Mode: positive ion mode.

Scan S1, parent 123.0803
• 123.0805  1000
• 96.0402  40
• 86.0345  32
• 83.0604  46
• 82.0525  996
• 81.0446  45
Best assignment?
Tentative composition C8H11O+. A better scan would help confirm this. Observed at 9.9 min.

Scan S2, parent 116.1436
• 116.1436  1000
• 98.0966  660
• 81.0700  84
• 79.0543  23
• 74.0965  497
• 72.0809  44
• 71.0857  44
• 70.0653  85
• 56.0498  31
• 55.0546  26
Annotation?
Likely formula C7H17N ([M+H]+, ion C7H18N+). Observed at 9.8 min.

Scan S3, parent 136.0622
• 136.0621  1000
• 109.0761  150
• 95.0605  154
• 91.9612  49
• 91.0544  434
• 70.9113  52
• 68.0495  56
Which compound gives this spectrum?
Composition C5H6N5+; not identified further. A better scan would help confirm this. Observed at 9.5 min.

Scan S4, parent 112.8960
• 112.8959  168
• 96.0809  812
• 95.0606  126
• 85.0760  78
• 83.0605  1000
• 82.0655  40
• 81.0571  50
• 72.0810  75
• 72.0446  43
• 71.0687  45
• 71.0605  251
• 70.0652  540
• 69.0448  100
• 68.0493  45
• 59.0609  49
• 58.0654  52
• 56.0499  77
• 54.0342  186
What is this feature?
No confident match or formula. Observed at 9.6 min.

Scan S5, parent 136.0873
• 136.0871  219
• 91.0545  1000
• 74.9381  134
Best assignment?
Composition C7H10N3+; not identified further. A better scan would help confirm this. Observed at 9.5 min.

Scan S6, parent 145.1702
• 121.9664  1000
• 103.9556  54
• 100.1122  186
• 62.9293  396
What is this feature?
Likely formula C8H20N2 ([M+H]+, ion C8H21N2+). Much of the strong signal is not assigned to this ion. Observed at 9.9 min.

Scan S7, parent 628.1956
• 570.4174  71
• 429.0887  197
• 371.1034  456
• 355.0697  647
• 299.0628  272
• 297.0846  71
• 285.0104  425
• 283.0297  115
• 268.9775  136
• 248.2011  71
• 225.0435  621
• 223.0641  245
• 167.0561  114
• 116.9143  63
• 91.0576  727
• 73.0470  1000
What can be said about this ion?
Likely siloxane background ion. Observed at 9.4 min.

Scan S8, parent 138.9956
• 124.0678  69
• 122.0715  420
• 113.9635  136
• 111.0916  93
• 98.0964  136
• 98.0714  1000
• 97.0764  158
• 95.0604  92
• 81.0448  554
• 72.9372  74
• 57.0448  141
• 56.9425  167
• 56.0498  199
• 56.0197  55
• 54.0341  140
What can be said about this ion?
Reads as iron adduct ion (FeC4H7N2+). A better scan would help confirm this. Observed at 9.7 min.

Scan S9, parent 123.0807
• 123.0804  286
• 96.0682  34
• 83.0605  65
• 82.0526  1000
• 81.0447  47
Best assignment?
Composition C8H11O+; not identified further. A better scan would help confirm this. Much of the strong signal is not assigned to this ion. Observed at 9.4 min.

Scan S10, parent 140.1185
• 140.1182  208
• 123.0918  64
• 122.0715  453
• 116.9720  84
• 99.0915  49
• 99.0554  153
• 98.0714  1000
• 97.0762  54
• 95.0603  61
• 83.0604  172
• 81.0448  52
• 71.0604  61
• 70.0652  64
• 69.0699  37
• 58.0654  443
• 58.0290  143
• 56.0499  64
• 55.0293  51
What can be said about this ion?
Likely formula C7H13N3 ([M+H]+, ion C7H14N3+). Observed at 9.9 min.
Assigned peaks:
m/z 140.1182 C7H14N3+ precursor
m/z 123.0918 C7H11N2+ (NH3 lost)
m/z 99.0915 C5H11N2+ (C2H3N lost)
m/z 98.0714 C4H8N3+ (C3H6 lost)
m/z 97.0762 C5H9N2+ (C2H5N lost)
m/z 95.0603 C5H7N2+ (C2H7N lost)
m/z 83.0604 C4H7N2+ (C3H7N lost)
m/z 81.0448 C4H5N2+ (C3H9N lost)
m/z 71.0604 C3H7N2+ (C4H7N lost)
m/z 70.0652 C4H8N+ (C3H6N2 lost)
m/z 58.0654 C3H8N+ (C4H6N2 lost)
m/z 56.0499 C3H6N+ (C4H8N2 lost)
m/z 55.0293 C2H3N2+ (C5H11N lost)

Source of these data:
Mass spectrometer: Q Exactive
Run details: run type: blank
Data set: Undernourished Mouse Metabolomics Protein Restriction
